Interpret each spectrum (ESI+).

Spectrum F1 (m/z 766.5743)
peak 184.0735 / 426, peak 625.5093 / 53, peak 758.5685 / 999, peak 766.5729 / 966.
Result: The ion is C44H81NO7P+. Retention 6.2 min.

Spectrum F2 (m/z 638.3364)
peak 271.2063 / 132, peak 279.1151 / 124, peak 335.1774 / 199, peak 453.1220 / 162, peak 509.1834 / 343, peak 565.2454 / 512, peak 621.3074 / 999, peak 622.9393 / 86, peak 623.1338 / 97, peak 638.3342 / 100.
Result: Ion formula probably C33H54NO7P2+. Estimated probability 0.59. Retention 4.8 min.
Structure candidates for C33H50O7P2 [M+NH4]+, most likely first: 39% CC(C)(C)c1ccc(OP2OCC3(CO2)COP(=O)(Oc2ccc(C(C)(C)C)cc2C(C)(C)C)OC3)c(C(C)(C)C)c1; 61% other

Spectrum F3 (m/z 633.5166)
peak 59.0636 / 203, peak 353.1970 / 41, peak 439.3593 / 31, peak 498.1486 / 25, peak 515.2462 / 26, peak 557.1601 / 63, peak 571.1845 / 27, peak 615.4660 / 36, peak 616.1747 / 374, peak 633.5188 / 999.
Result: Ion formula probably C38H69N2O5+. This ion alone may not settle the call. Retention 2.6 min.

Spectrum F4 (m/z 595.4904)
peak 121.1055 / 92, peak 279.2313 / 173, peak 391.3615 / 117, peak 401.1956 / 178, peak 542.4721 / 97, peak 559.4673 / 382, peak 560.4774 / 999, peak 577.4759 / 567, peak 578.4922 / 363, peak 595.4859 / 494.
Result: Ion C36H67O6+, likely [M+H]+ of C36H66O6; structure open. This scan alone may not settle the call. Estimated probability 0.81. Retention 2.6 min.
Structure candidates for C36H66O6 [M+H]+, most likely first: 4% CCCCCCC(O)CC=CCCCCCCC(C(=O)O)C(=CCC(O)CCCCCC)CCCCCCCC(=O)O; 3% CCCCCCC(O)CC=CCCCCCCC(C(=O)O)C(=CCCCCCCCCO)CCCCCCCC(=O)O; 93% other

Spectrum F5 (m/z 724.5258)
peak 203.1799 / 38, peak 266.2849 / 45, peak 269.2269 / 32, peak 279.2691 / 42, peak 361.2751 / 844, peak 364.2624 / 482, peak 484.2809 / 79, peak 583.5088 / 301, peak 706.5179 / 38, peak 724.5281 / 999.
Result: Fragment formulas: 706.5179 C41H73NO6P+, 583.5088 C39H67O3+, 484.2809 C25H43NO6P+, 361.2751 C23H37O3+, 279.2691 C19H35O+, 266.2849 C18H36N+. A weak lead: PE O-36:5, C41H74NO7P, [M+H]+. Estimated probability 0.59. Retention 6.7 min.

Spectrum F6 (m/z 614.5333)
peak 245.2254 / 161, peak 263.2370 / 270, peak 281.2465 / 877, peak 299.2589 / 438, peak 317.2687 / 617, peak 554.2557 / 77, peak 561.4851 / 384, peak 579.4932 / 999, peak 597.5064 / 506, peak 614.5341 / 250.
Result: Ion C36H72NO6+, likely [M+NH4]+ of C36H68O6; structure open. Estimated probability 0.89. Retention 3.1 min.

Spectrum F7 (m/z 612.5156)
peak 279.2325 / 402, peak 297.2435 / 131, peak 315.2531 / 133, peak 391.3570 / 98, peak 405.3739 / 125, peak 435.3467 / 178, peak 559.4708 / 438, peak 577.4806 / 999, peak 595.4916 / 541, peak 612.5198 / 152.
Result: Ion C36H70NO6+, likely [M+NH4]+ of C36H66O6; structure open. Estimated probability 0.86. Retention 2.6 min.

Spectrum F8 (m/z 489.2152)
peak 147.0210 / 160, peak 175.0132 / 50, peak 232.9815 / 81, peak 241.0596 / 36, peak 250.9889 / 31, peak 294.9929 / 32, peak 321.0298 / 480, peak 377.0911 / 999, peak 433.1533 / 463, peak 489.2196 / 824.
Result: Ion formula probably C23H39O7P2+. This ion alone may not settle the call. Estimated probability 0.80. Retention 2.3 min.

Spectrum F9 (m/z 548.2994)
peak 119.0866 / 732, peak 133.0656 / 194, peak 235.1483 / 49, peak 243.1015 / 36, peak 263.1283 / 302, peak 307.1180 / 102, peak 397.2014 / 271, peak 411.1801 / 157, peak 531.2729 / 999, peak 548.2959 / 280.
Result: Main product ions: 531.2729 C33H39O6+, 119.0866 C9H11+. Ion C33H42NO6+, likely [M+NH4]+ of C33H38O6; structure open. Estimated probability 0.90. Retention 2.1 min.

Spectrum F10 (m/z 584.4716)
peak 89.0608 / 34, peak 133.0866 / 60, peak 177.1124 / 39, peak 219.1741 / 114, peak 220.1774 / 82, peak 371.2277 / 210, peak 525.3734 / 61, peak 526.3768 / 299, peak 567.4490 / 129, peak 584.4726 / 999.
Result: Fragment formulas: 567.4490 C30H63O9+, 371.2277 C16H35O9+, 219.1741 C15H23O+, 133.0866 C6H13O3+. The ion is C30H66NO9+. Class: Organooxygen compounds. Estimated probability 0.94. Retention 2.5 min.

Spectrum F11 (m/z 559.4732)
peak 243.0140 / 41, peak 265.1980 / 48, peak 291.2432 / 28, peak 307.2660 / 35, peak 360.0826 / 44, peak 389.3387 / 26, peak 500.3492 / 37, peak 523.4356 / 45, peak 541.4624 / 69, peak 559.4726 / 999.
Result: Unassigned. Retention 3.3 min.

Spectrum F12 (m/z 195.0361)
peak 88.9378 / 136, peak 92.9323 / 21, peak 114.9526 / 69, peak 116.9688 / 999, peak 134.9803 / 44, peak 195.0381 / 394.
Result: Reads as inorganic or metal-containing ion. Estimated probability 0.80. Retention 7.6 min.

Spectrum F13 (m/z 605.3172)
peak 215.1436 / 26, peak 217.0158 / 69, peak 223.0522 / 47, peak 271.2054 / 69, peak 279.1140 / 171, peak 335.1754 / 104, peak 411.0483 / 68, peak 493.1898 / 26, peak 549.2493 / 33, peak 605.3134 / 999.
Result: Likely Bis (2,4-di-tert-butylphenyl) pentaerythritol diphosphite, CC(C)(C)c1ccc(OP2OCC3(CO2)COP(Oc2ccc(C(C)(C)C)cc2C(C)(C)C)OC3)c(C(C)(C)C)c1 or a close isomer (C33H50O6P2, [M+H]+). Class: Benzene and substituted derivatives. Estimated probability 0.81. Retention 7.6 min.
Structure candidates for C33H50O6P2 [M+H]+, most likely first: 43% Bis (2,4-di-tert-butylphenyl) pentaerythritol diphosphite, CC(C)(C)c1ccc(OP2OCC3(CO2)COP(Oc2ccc(C(C)(C)C)cc2C(C)(C)C)OC3)c(C(C)(C)C)c1; 5% CC(C)Cc1ccc(OP2OCC3(COP(Oc4ccc(C(C)(C)C)cc4CC(C)C)OC3)CO2)c(C(C)(C)C)c1; 5% CC(C)(C)c1cccc(C(C)(C)C)c1OP1OCC2(CO1)COP(Oc1c(C(C)(C)C)cccc1C(C)(C)C)OC2; 4% CC(C)Cc1ccc(OP2COC3(CO2)COP(Oc2ccc(C(C)(C)C)cc2CC(C)C)OC3)c(C(C)(C)C)c1; 43% other

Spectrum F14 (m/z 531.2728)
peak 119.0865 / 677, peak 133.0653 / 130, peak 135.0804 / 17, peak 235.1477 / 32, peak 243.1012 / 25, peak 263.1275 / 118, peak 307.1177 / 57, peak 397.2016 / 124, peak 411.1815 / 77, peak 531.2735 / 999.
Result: Ion formula probably C33H39O6+. This ion alone may not settle the call. Estimated probability 0.86. Retention 2.7 min.

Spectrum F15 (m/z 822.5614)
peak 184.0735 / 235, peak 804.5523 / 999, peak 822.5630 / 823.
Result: Assigned ions: 804.5523 C46H79NO8P+, 184.0735 C5H15NO4P+. Ion C46H81NO9P+, likely [M+H]+ of C46H80NO9P; structure open. Class: Glycerophospholipids. Estimated probability 0.95. Retention 4.6 min.

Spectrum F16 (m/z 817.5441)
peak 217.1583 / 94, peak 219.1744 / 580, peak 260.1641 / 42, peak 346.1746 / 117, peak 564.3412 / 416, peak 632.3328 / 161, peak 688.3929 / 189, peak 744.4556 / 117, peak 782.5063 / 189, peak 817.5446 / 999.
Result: Ion C48H73N4O7+, likely [M+NH4]+ of C48H69N3O7; structure open. Class: Benzene and substituted derivatives. Estimated probability 0.74. Retention 5.4 min.
Structure candidates for C48H69N3O7 [M+NH4]+, most likely first: 12% CC(C)(C)c1cc(Cn2c(=O)n(Cc3cc(C(C)(C)C)c(O)c(C(C)(C)C)c3)c(=O)n(C(O)c3cc(C(C)(C)C)c(O)c(C(C)(C)C)c3)c2=O)cc(C(C)(C)C)c1O (in silico); 4% CC(C)(C)c1cc(Cn2c(=O)n(Cc3cc(C(C)(C)C)c(O)c(C(C)(C)C)c3)c(=O)n(Cc3cc(C(C)(C)C)c(O)c(C(C)(C)CO)c3)c2=O)cc(C(C)(C)C)c1O (in silico); 84% other

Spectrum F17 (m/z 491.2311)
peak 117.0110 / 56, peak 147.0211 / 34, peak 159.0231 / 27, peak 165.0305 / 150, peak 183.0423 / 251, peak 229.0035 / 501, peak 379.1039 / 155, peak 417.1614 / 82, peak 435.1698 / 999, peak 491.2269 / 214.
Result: Peaks explained: 435.1698 C19H33O7P2+, 417.1614 C19H31O6P2+, 229.0035 C5H11O6P2+, 165.0305 C5H10O4P+. Ion formula probably C23H41O7P2+. Class: Benzene and substituted derivatives. Estimated probability 0.59. Retention 1.8 min.

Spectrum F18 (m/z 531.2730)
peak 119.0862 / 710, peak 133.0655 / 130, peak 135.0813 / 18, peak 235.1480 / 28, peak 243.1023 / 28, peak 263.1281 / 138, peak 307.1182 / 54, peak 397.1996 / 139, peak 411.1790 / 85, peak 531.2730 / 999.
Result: Tentative formulas, best first: C33H39O6+, score 0.29; C26H44O9P+, score 0.09. By mass alone: 119.0862 C9H11+. Retention 3.1 min.

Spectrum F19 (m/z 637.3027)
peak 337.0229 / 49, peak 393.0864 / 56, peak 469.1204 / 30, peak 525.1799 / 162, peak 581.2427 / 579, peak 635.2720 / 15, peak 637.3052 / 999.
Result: Ion formula probably C33H51O8P2+. This ion alone may not settle the call. Estimated probability 0.76. Retention 2.8 min.

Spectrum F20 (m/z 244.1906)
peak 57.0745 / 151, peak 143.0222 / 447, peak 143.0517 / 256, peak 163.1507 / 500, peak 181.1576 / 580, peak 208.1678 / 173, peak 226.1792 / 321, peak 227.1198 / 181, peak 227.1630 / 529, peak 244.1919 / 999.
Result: The ion is C13H26NO3+. This scan alone may not settle the call. Retention 3.4 min.

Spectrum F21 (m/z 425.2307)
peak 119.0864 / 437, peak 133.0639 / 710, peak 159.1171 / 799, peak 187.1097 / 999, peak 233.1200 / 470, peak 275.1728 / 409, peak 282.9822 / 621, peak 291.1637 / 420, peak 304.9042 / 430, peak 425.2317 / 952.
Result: By mass alone: 159.1171 C12H15+, 119.0864 C9H11+. Retention 1.1 min.

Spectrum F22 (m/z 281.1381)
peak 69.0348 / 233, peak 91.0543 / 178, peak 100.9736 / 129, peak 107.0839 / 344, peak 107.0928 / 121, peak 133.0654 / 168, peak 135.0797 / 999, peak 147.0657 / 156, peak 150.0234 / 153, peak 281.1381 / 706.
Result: Main product ions: 147.0657 C6H11O4+, 135.0797 C9H11O+, 133.0654 C9H9O+, 91.0543 C7H7+. Ion C15H21O5+, likely [M+H]+ of C15H20O5; structure open. Estimated probability 0.76. Retention 0.5 min.

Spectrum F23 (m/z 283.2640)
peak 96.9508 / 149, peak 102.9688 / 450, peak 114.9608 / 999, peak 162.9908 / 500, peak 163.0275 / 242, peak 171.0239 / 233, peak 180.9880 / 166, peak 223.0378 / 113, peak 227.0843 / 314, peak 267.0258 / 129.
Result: Ion formula probably C18H35O2+. Much of the strong signal is not assigned to this ion. Retention 3.4 min.

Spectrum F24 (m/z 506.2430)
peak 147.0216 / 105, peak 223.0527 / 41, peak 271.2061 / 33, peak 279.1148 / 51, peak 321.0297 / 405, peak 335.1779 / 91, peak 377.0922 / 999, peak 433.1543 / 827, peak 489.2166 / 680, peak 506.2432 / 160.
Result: Ion C23H42NO7P2+, likely [M+NH4]+ of C23H38O7P2; structure open. Estimated probability 0.81. Retention 2.1 min.
Structure candidates for C23H38O7P2 [M+NH4]+, most likely first: 18% CC(C)(C)c1cc(C(C)(C)C)c(OP2OCC3(CO2)COP(=O)(O)OC3)c(C(C)(C)C)c1 (in silico); 82% other

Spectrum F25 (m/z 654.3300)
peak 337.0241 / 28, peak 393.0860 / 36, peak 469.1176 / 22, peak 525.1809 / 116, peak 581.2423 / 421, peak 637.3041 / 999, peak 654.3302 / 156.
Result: Tentatively CC(C)(C)c1ccc(OP2(=O)OCC3(CO2)COP(=O)(Oc2ccc(C(C)(C)C)cc2C(C)(C)C)OC3)c(C(C)(C)C)c1 (C33H50O8P2, [M+NH4]+). Estimated probability 0.51. Retention 2.8 min.
Structure candidates for C33H50O8P2 [M+NH4]+, most likely first: 51% CC(C)(C)c1ccc(OP2(=O)OCC3(CO2)COP(=O)(Oc2ccc(C(C)(C)C)cc2C(C)(C)C)OC3)c(C(C)(C)C)c1; 49% other

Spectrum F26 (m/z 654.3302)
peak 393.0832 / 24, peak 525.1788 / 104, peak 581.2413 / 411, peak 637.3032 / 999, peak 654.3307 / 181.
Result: Tentatively CC(C)(C)c1ccc(OP2(=O)OCC3(CO2)COP(=O)(Oc2ccc(C(C)(C)C)cc2C(C)(C)C)OC3)c(C(C)(C)C)c1 (C33H50O8P2, [M+NH4]+). Estimated probability 0.51. Retention 3.0 min.
Structure candidates for C33H50O8P2 [M+NH4]+, most likely first: 51% CC(C)(C)c1ccc(OP2(=O)OCC3(CO2)COP(=O)(Oc2ccc(C(C)(C)C)cc2C(C)(C)C)OC3)c(C(C)(C)C)c1; 49% other

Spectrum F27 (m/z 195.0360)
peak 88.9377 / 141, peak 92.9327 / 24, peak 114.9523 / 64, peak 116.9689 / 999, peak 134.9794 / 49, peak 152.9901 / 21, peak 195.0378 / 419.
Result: Reads as inorganic or metal-containing ion. Estimated probability 0.80. Retention 3.4 min.

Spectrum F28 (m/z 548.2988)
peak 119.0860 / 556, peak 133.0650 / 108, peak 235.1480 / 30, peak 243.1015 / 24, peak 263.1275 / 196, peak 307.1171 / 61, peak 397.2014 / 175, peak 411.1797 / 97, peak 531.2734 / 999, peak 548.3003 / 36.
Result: Ion C33H42NO6+, likely [M+NH4]+ of C33H38O6; structure open. Estimated probability 0.90. Retention 2.8 min.

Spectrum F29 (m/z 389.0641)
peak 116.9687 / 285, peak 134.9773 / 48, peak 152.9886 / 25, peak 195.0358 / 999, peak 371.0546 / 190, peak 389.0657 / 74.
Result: Possibly a dimer of the ion at 195.0358. Mass differences fit H2O to 371.0546. Retention 3.4 min.

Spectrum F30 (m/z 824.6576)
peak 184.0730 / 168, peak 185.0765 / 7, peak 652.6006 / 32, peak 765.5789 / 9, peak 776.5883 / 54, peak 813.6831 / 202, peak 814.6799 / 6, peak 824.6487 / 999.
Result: Peaks explained: 765.5789 C45H82O7P+, 184.0730 C5H15NO4P+. Ion formula probably C48H91NO7P+. Retention 7.7 min.

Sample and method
Sample: run type: pooled QC; method: positive ion mode
Data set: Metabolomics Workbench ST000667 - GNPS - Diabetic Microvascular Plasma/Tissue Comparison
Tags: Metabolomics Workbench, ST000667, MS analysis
